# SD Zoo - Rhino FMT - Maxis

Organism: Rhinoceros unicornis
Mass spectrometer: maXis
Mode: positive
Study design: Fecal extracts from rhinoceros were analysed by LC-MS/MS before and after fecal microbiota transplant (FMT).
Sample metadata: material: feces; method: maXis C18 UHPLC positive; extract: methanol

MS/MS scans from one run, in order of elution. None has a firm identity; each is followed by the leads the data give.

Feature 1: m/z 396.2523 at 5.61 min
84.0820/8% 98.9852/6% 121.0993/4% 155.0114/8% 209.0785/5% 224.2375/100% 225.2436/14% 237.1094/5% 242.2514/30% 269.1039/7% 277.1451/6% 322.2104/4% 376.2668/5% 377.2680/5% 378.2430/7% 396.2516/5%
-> Ion formula probably C18H39NO6P+. This scan alone may not settle the call. Confidence 0.75.
Peak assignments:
- 396.2516 C18H39NO6P+ precursor
- 378.2430 C18H37NO5P+ loss of H2O
- 224.2375 C15H30N+
- 155.0114 C3H8O5P+
- 98.9852 H4O4P+
- 84.0820 C5H10N+

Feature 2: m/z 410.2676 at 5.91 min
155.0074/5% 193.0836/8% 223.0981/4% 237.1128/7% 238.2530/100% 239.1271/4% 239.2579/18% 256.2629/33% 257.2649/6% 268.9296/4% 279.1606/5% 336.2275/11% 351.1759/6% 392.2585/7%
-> Likely the lipid LPE O-14:1 (C19H40NO6P, [M+H]+). This scan alone may not settle the call. Confidence 0.88.
Peak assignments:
- 392.2585 C19H39NO5P+ loss of H2O
- 238.2530 C16H32N+

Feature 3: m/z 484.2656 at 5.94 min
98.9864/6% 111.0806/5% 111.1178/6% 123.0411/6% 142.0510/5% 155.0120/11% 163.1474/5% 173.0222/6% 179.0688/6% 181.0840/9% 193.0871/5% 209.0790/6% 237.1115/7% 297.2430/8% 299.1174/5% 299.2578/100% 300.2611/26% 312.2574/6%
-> Ion formula probably C21H43NO9P+. Likely class: Glycerophospholipids. This scan alone may not settle the call. Confidence 0.90.
Peak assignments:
- 299.2578 C18H35O3+
- 297.2430 C18H33O3+
- 193.0871 C11H13O3+
- 173.0222 C3H10O6P+
- 142.0510 C6H8NO3+
- 111.1178 C8H15+
- 111.0806 C7H11O+

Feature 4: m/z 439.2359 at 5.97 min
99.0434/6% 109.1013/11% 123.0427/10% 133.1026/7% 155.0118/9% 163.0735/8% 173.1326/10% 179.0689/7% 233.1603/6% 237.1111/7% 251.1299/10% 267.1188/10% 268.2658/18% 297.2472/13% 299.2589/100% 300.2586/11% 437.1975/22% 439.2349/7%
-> By mass alone: 173.1326 C13H17+, 109.1013 C8H13+. No formula scored well. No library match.

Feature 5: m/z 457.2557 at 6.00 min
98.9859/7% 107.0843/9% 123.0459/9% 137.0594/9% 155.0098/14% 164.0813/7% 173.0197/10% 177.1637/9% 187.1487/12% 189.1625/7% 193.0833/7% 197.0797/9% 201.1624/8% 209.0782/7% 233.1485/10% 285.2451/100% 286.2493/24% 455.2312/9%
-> Ion formula probably C20H42O9P+.

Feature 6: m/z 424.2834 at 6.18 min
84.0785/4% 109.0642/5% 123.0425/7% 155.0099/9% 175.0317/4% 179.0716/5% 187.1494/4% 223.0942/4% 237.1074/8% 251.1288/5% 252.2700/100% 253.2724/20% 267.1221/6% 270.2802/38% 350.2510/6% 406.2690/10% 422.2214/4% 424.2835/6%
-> Ion formula probably C20H43NO6P+. This scan alone may not settle the call. Confidence 0.73.
Peak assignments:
- 424.2835 C20H43NO6P+ precursor
- 270.2802 C17H36NO+
- 252.2700 C17H34N+
- 179.0716 C10H11O3+
- 155.0099 C3H8O5P+
- 109.0642 C7H9O+

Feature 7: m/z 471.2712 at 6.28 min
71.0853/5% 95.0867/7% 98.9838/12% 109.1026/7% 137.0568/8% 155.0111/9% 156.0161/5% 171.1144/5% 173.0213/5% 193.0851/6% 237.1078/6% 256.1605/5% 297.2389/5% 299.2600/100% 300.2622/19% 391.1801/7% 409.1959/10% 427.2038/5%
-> A weak lead: LPG 15:0, C21H43O9P, [M+H]+. This scan alone may not settle the call. Confidence 0.69.
Peak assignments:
- 299.2600 C18H35O3+
- 173.0213 C3H10O6P+
- 155.0111 C3H8O5P+
- 98.9838 H4O4P+
- 95.0867 C7H11+
- 71.0853 C5H11+

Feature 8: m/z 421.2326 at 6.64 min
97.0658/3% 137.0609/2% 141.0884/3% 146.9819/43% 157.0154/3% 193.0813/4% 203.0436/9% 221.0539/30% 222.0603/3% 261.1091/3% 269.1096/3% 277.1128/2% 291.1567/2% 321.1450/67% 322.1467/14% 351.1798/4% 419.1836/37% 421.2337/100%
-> Tri(butoxyethyl)phosphate, CCCCOCCOP(=O)(OCCOCCCC)OCCOCCCC or a close isomer (C18H39O7P, [M+Na]+). Likely class: Organic phosphoric acids and derivatives. This scan alone may not settle the call. Confidence 0.91.
Peak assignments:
- 421.2337 C18H39NaO7P+ precursor
- 321.1450 C12H27NaO6P+
- 146.9819 C2H5NaO4P+
- 141.0884 C6H14NaO2+
- 97.0658 C6H9O+
Structure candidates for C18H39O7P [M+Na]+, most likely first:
- Tri(butoxyethyl)phosphate, CCCCOCCOP(=O)(OCCOCCCC)OCCOCCCC 0.44
- other 0.56

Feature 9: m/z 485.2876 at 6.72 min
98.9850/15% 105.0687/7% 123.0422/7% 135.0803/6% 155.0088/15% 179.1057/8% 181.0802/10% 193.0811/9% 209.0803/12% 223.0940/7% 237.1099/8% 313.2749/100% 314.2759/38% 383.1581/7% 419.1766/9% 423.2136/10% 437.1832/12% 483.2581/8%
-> Likely the lipid LPG 16:0 (C22H45O9P, [M+H]+). Confidence 0.87.
Peak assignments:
- 423.2136 C19H36O8P+ loss of C3H10O
- 313.2749 C19H37O3+
- 135.0803 C9H11O+
- 98.9850 H4O4P+

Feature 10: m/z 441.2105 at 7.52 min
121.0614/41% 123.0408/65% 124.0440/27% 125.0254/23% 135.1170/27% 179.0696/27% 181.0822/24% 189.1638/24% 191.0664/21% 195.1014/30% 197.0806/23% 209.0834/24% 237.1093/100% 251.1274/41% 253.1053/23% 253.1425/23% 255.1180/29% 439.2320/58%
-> By mass alone: 135.1170 C10H15+. No formula scored well. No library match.

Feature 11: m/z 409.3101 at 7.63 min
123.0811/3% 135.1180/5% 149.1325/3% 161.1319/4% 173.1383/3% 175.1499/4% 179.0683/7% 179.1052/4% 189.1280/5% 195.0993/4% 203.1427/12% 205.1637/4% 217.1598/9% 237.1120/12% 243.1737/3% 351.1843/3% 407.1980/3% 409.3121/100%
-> Ion formula probably C28H41O2+.

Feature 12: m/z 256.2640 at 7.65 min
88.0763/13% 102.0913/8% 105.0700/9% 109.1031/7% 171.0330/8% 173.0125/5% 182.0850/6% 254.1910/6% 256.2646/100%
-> Likely formula C16H33NO ([M+H]+, ion C16H34NO+).

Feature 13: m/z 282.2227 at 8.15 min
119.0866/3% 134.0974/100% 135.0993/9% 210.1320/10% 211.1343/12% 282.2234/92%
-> Tentatively N-phenyl-4-(2,4,4-trimethylpentan-2-yl)aniline, CC(C)(C)CC(C)(C)c1ccc(Nc2ccccc2)cc1 (C20H27N, [M+H]+). Likely class: Benzene and substituted derivatives. Confidence 0.58.
Peak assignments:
- 282.2234 C20H28N+ precursor
- 134.0974 C9H12N+
Structure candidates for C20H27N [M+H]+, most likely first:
- N-phenyl-4-(2,4,4-trimethylpentan-2-yl)aniline, CC(C)(C)CC(C)(C)c1ccc(Nc2ccccc2)cc1 0.58
- DBDPA, CC(C)(C)c1ccc(Nc2ccc(C(C)(C)C)cc2)cc1 0.10
- 4-(2-methylheptan-2-yl)-N-phenylaniline, CCCCCC(C)(C)c1ccc(Nc2ccccc2)cc1 0.06
- other 0.26

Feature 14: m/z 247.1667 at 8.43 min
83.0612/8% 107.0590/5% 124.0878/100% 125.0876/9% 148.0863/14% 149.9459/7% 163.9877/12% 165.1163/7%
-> The ion is C12H19N6+. This scan alone may not settle the call. Confidence 0.92.
Peak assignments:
- 124.0878 C6H10N3+
- 83.0612 C4H7N2+

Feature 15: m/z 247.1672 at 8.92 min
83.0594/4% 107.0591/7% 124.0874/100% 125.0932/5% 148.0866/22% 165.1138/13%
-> Ion formula probably C12H19N6+. Confidence 0.74.
Peak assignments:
- 165.1138 C8H13N4+ loss of C4H6N2
- 148.0866 C8H10N3+ loss of C4H9N3
- 124.0874 C6H10N3+

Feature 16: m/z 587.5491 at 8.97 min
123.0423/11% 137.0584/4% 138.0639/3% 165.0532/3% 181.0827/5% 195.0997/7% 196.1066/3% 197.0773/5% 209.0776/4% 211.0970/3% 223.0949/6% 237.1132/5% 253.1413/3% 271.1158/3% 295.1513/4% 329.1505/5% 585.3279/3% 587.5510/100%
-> Ion formula probably C36H72N2NaO2+. This ion alone may not settle the call.

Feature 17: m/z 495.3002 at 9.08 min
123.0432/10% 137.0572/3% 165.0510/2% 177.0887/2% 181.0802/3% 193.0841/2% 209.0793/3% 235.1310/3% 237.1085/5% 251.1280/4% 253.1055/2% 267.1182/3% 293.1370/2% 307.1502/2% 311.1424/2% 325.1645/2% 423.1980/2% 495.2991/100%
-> The ion is C29H45NaO3P+. This ion alone may not settle the call.

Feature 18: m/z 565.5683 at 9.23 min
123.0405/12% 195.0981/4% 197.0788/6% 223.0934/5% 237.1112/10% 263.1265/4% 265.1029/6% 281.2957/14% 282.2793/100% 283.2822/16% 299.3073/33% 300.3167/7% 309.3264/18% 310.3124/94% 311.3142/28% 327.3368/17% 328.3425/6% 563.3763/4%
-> [M+H]+ of C36H72N2O2; probably N-[2-(hexadecanoylamino)ethyl]octadecanamide, CCCCCCCCCCCCCCCCCC(=O)NCCNC(=O)CCCCCCCCCCCCCCC or a near isomer. Confidence 0.71.
Peak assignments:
- 327.3368 C20H43N2O+
- 310.3124 C20H40NO+
- 309.3264 C20H41N2+
- 299.3073 C18H39N2O+
- 282.2793 C18H36NO+
- 281.2957 C18H37N2+
Structure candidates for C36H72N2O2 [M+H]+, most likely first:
- N-[2-(hexadecanoylamino)ethyl]octadecanamide, CCCCCCCCCCCCCCCCCC(=O)NCCNC(=O)CCCCCCCCCCCCCCC 0.71
- other 0.29

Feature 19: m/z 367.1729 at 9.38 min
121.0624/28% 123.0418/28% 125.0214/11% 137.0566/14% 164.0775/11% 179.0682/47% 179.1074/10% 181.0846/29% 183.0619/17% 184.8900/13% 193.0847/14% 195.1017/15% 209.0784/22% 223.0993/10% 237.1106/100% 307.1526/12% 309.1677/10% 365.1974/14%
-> Likely formula C17H28O7 ([M+Na]+, ion C17H28NaO7+). This scan alone may not settle the call. Confidence 0.74.
Peak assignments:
- 309.1677 C15H26NaO5+ loss of C2H2O2
- 307.1526 C15H24NaO5+ loss of C2H4O2
- 209.0784 C9H14NaO4+
- 195.1017 C11H15O3+
- 193.0847 C9H14NaO3+
- 181.0846 C8H14NaO3+
- 179.1074 C11H15O2+
- 179.0682 C8H12NaO3+
- 125.0214 C4H6NaO3+
- 121.0624 C6H10NaO+

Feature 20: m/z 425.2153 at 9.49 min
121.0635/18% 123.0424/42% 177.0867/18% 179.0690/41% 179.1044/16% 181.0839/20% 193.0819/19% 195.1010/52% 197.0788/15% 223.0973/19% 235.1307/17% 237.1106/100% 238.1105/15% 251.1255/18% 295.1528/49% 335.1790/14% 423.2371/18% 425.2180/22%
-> Likely formula C20H34O8 ([M+Na]+, ion C20H34NaO8+). Confidence 0.89.
Peak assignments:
- 425.2180 C20H34NaO8+ precursor
- 295.1528 C14H24NaO5+
- 251.1255 C12H20NaO4+
- 235.1307 C12H20NaO3+
- 223.0973 C12H15O4+
- 197.0788 C8H14NaO4+
- 181.0839 C8H14NaO3+
- 179.1044 C9H16NaO2+
- 179.0690 C8H12NaO3+
- 121.0635 C6H10NaO+

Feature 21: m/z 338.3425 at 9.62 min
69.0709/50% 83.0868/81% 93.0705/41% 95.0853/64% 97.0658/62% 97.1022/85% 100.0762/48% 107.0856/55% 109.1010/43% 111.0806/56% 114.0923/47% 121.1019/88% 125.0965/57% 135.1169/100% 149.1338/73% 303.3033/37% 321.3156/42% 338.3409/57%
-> Likely formula C22H43NO ([M+H]+, ion C22H44NO+). Likely class: Fatty Acyls. Confidence 0.95.
Peak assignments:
- 338.3409 C22H44NO+ precursor
- 321.3156 C22H41O+ loss of NH3
- 149.1338 C11H17+
- 135.1169 C10H15+
- 125.0965 C8H13O+
- 121.1019 C9H13+
- 114.0923 C6H12NO+
- 111.0806 C7H11O+
- 109.1010 C8H13+
- 107.0856 C8H11+
- 100.0762 C5H10NO+
- 97.1022 C7H13+
- 97.0658 C6H9O+
- 95.0853 C7H11+
- 93.0705 C7H9+
- 83.0868 C6H11+
- 69.0709 C5H9+

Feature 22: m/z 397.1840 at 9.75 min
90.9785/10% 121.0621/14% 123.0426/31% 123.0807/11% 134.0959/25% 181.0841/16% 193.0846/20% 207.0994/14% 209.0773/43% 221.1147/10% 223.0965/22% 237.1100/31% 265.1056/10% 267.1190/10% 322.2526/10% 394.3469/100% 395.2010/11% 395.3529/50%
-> Ion formula probably C18H30NaO8+.

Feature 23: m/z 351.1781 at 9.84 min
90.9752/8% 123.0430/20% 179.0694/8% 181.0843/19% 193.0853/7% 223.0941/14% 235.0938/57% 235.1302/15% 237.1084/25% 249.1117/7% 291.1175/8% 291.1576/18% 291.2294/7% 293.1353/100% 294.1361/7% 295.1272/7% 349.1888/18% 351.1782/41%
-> Ion formula probably C17H28NaO6+. This scan alone may not settle the call.

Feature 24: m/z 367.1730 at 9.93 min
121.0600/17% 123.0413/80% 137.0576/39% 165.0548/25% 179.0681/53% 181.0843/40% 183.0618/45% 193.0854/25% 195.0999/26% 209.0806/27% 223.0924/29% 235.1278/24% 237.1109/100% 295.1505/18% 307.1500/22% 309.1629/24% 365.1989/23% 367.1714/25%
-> Likely formula C17H28O7 ([M+Na]+, ion C17H28NaO7+). This scan alone may not settle the call. Confidence 0.79.
Peak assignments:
- 367.1714 C17H28NaO7+ precursor
- 209.0806 C11H13O4+
- 195.0999 C9H16NaO3+
- 181.0843 C8H14NaO3+
- 179.0681 C8H12NaO3+
- 165.0548 C9H9O3+

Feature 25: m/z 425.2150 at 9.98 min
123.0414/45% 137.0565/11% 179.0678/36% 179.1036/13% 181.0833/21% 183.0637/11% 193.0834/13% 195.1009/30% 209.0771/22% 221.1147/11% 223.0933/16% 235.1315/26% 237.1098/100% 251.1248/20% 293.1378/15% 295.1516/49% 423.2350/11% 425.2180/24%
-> Likely formula C20H34O8 ([M+Na]+, ion C20H34NaO8+). Confidence 0.90.
Peak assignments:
- 425.2180 C20H34NaO8+ precursor
- 295.1516 C14H24NaO5+
- 293.1378 C14H22NaO5+
- 235.1315 C12H20NaO3+
- 221.1147 C11H18NaO3+
- 193.0834 C9H14NaO3+
- 183.0637 C7H12NaO4+
- 181.0833 C8H14NaO3+
- 179.0678 C8H12NaO3+
